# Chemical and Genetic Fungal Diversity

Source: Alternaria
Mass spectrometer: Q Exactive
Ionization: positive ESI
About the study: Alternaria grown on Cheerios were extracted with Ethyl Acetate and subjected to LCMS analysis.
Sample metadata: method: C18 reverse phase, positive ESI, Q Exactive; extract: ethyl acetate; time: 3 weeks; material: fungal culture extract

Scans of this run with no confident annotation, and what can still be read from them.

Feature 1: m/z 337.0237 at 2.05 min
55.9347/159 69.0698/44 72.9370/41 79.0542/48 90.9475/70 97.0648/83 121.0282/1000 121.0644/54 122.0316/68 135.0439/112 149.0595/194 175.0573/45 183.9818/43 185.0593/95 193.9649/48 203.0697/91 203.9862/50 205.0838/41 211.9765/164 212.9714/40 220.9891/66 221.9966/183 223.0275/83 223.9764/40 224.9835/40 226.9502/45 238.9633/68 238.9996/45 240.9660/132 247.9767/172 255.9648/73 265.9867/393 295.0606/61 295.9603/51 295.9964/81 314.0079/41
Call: Probably not a sample metabolite as such: calcium adduct ion, CaC10H16NO7Cl+. Confidence 0.56.

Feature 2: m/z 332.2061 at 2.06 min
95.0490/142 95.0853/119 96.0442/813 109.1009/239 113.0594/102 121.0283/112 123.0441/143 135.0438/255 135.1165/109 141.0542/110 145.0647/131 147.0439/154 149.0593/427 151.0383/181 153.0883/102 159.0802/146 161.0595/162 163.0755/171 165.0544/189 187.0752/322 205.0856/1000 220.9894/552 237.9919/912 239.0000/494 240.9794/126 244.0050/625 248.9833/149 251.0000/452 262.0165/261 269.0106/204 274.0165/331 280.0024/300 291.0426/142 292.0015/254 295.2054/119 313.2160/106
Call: Best ion formula, uncertain: C16H30NO6+. A better scan would help confirm this. Much of the strong signal is not assigned to this ion.

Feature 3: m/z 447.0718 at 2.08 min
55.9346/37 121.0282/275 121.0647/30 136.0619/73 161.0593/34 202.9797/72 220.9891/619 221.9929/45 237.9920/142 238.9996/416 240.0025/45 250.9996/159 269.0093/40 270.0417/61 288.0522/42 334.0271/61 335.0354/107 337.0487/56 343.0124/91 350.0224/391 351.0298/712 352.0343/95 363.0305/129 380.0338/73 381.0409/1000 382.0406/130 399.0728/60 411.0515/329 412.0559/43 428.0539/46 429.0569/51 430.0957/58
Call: Neutral losses: 2 H2O to 411.0515. Small ions: 136.0619 C5H6N5+. No confident formula. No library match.

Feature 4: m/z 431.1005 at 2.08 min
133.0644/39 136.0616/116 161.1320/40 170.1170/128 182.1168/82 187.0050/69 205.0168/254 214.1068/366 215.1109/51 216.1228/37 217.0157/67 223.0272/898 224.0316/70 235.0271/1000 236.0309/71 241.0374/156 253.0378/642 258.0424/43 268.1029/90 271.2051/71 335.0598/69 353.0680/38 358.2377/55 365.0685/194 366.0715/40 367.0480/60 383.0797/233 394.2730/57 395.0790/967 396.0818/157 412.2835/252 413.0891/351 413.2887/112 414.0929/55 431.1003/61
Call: Neutral losses: H2O to 413.0891, 2 H2O to 395.0790. Small ions: 170.1170 C9H16NO2+, 136.0616 C5H6N5+. No confident formula. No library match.

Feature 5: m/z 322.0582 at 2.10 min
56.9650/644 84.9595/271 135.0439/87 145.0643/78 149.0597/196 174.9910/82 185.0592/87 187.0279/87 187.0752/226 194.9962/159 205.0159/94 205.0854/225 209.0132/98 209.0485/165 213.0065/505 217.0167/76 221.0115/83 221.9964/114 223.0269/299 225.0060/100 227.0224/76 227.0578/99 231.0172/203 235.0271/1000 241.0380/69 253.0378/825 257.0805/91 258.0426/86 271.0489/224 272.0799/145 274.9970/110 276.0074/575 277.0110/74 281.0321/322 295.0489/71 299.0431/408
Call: Probably not a sample metabolite as such: calcium adduct ion, CaC13H16NO6+. Confidence 0.72.

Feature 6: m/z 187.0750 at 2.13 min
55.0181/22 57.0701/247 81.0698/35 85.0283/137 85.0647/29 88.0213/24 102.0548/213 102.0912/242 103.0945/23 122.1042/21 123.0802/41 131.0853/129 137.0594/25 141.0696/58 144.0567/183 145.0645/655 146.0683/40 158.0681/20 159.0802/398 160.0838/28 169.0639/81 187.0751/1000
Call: Best ion formula, uncertain: C12H11O2+. Confidence 0.81.
Annotated peaks: m/z 187.0751 C12H11O2+ precursor; m/z 169.0639 C12H9O+; m/z 159.0802 C11H11O+; m/z 145.0645 C10H9O+; m/z 144.0567 C10H8O+•; m/z 141.0696 C11H9+; m/z 131.0853 C10H11+; m/z 85.0283 C4H5O2+

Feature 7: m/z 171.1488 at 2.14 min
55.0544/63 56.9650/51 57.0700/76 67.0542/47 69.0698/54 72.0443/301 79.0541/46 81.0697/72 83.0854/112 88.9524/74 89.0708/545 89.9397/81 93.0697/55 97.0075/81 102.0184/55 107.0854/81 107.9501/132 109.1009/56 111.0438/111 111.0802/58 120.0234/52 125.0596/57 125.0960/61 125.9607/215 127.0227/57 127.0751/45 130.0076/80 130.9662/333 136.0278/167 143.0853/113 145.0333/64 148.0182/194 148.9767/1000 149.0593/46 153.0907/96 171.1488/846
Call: Best ion formula, uncertain: C9H19N2O+.

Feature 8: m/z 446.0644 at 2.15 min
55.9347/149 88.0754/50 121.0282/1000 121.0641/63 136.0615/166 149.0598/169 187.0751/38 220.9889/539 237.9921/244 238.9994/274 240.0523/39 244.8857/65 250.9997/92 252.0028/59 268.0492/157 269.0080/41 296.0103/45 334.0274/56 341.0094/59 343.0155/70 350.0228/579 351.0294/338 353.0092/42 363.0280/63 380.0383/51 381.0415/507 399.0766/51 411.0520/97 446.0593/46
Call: Formula candidates: C19H16N3O8S+, score 0.66. If right, neutral C19H15N3O8S, [M+H]+. If C19H16N3O8S+: main product ions: 380.0383 C19H10NO8+, 363.0280 C15H11N2O7S+, 250.9997 C11H7O5S+, 149.0598 C9H9O2+, 121.0641 C8H9O+, 121.0282 C7H5O2+. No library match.
